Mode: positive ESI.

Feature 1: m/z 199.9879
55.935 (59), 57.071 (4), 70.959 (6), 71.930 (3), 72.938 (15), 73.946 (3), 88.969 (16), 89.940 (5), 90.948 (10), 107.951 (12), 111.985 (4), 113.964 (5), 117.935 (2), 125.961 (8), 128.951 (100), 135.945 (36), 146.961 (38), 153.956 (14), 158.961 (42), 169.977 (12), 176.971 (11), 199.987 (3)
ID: Reads as inorganic or metal-containing ion. Confidence 0.80. Retention 338 s.

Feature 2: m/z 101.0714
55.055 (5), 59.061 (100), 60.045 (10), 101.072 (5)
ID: Tentative composition C4H9N2O+. Confidence 0.61. Retention 345 s.
Peak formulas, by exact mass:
m/z 59.061 C2H7N2+
m/z 60.045 C2H6NO+
m/z 101.072 precursor

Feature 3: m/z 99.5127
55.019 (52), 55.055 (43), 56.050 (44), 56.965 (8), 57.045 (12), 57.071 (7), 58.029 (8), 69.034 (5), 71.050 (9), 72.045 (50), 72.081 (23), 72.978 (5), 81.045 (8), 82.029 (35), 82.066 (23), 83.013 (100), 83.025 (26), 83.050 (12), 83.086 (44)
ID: No formula scored well. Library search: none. Retention 344 s.

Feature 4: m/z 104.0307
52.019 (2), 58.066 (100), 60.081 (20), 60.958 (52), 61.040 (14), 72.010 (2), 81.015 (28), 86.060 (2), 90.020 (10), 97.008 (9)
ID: No formula scored well. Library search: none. Retention 343 s.

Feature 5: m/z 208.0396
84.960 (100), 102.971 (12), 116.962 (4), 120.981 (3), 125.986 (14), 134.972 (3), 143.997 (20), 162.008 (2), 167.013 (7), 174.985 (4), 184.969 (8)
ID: Reads as inorganic or metal-containing ion. Confidence 0.80. Retention 342 s.

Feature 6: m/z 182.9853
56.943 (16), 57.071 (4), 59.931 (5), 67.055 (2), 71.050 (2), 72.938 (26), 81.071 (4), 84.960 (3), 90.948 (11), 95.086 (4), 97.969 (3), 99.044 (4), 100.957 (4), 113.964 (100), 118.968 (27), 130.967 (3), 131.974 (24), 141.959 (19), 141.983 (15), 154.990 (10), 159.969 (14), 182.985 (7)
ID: Reads as inorganic or metal-containing ion. Confidence 0.80. Retention 346 s.

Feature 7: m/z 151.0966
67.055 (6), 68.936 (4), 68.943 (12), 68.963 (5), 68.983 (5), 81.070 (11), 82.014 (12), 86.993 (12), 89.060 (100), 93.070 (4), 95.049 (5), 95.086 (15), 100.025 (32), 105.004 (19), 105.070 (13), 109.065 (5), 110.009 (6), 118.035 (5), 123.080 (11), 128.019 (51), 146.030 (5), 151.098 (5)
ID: Likely Triethylene glycol, OCCOCCOCCO (C6H14O4, [M+H]+). Retention 337 s.

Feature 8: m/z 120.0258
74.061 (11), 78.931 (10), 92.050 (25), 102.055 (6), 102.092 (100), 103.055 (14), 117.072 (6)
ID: No formula scored well. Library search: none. Retention 343 s.

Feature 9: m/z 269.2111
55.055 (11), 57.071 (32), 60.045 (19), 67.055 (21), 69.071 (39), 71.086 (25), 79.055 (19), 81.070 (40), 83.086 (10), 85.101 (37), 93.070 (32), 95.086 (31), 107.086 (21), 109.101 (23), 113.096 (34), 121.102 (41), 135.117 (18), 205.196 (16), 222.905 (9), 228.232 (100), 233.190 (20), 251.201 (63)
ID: Tentative composition C16H29O3+. Confidence 0.75. Retention 337 s.
Peak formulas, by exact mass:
m/z 55.055 C4H7+
m/z 57.071 C4H9+
m/z 67.055 C5H7+
m/z 69.071 C5H9+
m/z 71.086 C5H11+
m/z 79.055 C6H7+
m/z 81.070 C6H9+
m/z 83.086 C6H11+
m/z 85.101 C6H13+
m/z 93.070 C7H9+
m/z 95.086 C7H11+
m/z 107.086 C8H11+
m/z 109.101 C8H13+
m/z 113.096 C7H13O+
m/z 121.102 C9H13+
m/z 135.117 C10H15+
m/z 205.196 C15H25+
m/z 233.190 C16H25O+
m/z 251.201 C16H27O2+

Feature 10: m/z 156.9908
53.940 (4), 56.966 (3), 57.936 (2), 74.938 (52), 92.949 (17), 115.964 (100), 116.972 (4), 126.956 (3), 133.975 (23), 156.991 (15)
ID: Reads as inorganic or metal-containing ion. Confidence 0.80. Retention 337 s.

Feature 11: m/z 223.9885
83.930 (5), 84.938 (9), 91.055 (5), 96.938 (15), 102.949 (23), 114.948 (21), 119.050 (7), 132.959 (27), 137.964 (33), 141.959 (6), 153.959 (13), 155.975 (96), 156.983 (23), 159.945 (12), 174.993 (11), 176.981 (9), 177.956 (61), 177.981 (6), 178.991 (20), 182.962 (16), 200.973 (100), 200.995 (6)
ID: Reads as inorganic or metal-containing ion. Confidence 0.80. Retention 344 s.

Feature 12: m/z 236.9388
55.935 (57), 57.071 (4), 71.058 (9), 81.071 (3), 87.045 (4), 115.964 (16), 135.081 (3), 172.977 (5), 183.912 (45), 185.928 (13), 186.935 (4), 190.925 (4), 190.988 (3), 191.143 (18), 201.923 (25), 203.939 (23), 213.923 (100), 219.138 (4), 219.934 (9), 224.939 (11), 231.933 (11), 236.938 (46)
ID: Reads as inorganic or metal-containing ion. Confidence 0.80. Retention 342 s.

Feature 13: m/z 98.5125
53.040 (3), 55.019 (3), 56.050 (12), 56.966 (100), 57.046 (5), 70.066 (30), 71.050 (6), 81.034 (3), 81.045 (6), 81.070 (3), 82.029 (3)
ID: No formula scored well. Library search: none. Retention 343 s.

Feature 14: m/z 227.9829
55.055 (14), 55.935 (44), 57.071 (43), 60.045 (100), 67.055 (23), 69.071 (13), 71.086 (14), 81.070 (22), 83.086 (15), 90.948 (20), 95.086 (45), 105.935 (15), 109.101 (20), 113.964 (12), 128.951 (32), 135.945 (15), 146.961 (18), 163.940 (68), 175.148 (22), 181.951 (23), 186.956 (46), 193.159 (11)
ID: Reads as inorganic or metal-containing ion. Confidence 0.80. Retention 343 s.

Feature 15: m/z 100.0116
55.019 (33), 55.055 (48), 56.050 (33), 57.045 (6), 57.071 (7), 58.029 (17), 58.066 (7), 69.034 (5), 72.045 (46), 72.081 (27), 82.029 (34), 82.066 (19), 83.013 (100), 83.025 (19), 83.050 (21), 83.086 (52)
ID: No formula scored well. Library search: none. Retention 343 s.

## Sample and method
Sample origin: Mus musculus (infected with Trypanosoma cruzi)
Mass spectrometer: Q Exactive
Preparation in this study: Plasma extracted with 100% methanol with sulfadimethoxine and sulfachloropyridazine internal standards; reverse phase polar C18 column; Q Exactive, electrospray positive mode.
This injection: method: polar C18, positive mode, Q Exactive; extract: methanol (100%); latitude and longitude as deposited: 35.19 N, 97.44 W; health: acute Chagas disease; material: blood plasma; treatment: vehicle
Title: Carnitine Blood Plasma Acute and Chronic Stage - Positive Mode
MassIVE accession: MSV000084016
